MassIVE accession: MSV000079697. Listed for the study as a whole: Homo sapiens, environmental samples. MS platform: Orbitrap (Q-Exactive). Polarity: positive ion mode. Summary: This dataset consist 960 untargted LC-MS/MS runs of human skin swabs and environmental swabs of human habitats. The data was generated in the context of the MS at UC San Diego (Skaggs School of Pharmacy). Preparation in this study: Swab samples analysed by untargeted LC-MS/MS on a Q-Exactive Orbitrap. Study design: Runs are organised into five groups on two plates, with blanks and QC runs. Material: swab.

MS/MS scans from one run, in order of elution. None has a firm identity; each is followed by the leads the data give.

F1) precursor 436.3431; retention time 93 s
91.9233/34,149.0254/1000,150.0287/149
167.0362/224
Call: The ion is C26H46NO4+. A better scan would help confirm this.

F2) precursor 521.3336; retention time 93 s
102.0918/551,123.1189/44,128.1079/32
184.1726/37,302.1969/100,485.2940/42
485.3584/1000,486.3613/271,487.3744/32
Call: Mass differences fit HCl to 485.3584. By mass alone: 102.0918 C5H12NO+. No formula scored well. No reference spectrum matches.

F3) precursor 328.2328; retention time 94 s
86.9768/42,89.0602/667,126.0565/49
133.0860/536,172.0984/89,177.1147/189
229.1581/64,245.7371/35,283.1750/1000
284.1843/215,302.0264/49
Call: [M+NH4]+ of C14H30O7; best candidate, uncertain: CCOCCOCCOCCOCCOCCOCCO. Likely class: Organooxygen compounds.
Peak assignments: 283.1750 = C12H27O7+ loss of C2H7N | 177.1147 = C11H15NO+• | 133.0860 = C6H13O3+ | 89.0602 = C4H9O2+
Chance of each structure for C14H30O7 [M+NH4]+: CCOCCOCCOCCOCCOCCOCCO 61% | other 39%

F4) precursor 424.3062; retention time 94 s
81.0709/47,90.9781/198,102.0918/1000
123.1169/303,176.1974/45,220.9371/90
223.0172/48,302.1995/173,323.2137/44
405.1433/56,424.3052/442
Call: Tentative composition C24H42NO5+.
Peak assignments: 424.3052 = C24H42NO5+ precursor | 123.1169 = C9H15+ | 102.0918 = C5H12NO+ | 81.0709 = C6H9+

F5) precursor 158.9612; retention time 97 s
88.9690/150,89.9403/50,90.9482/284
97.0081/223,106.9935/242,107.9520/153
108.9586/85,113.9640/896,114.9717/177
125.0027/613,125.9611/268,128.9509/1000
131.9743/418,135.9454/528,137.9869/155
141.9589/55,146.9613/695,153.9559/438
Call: Reads as inorganic or metal-containing ion.

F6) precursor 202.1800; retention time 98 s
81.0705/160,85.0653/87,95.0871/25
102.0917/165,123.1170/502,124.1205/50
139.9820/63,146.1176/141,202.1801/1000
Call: Likely 4-Hydroxy-1-(2-hydroxyethyl)-2,2,6,6-tetramethylpiperidine, CC1(C)CC(O)CC(C)(C)N1CCO (C11H23NO2, [M+H]+).
Peak assignments: 202.1801 = C11H24NO2+ precursor | 146.1176 = C7H16NO2+ loss of C4H8 | 123.1170 = C9H15+ loss of C2H9NO2 | 102.0917 = C5H12NO+ | 85.0653 = C5H9O+ | 81.0705 = C6H9+
Chance of each structure for C11H23NO2 [M+H]+: 4-Hydroxy-1-(2-hydroxyethyl)-2,2,6,6-tetramethylpiperidine, CC1(C)CC(O)CC(C)(C)N1CCO 79% | 1-(1-hydroxyethyl)-2,2,6,6-tetramethylpiperidin-4-ol, CC(O)N1C(C)(C)CC(O)CC1(C)C 5% | other 16%

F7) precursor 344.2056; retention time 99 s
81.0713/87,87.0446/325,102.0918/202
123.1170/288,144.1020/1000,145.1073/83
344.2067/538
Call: Tentative composition C17H30NO6+.
Peak assignments: 344.2067 = C17H30NO6+ precursor | 144.1020 = C7H14NO2+ | 123.1170 = C9H15+ | 102.0918 = C5H12NO+ | 87.0446 = C4H7O2+
Chance of each structure for C17H29NO6 [M+H]+: CC(=O)OCCN1C(C)(C)CC(OC(=O)CCC(=O)O)CC1(C)C (in silico) 13% | other 87%

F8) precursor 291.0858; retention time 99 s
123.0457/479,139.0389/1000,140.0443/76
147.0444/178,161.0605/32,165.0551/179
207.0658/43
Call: Likely formula C15H14O6 ([M+H]+, ion C15H15O6+). A better scan would help confirm this.
Peak assignments: 207.0658 = C11H11O4+ loss of C4H4O2 | 165.0551 = C9H9O3+ | 147.0444 = C9H7O2+ | 139.0389 = C7H7O3+
Chance of each structure for C15H14O6 [M+H]+: epicatechin, Oc1cc(O)c2c(c1)OC(c1ccc(O)c(O)c1)C(O)C2 31% | 2-(2,3-dihydroxyphenyl)-3,4-dihydro-2H-chromene-3,5,7-triol, Oc1cc(O)c2c(c1)OC(c1cccc(O)c1O)C(O)C2 4% | other 65%
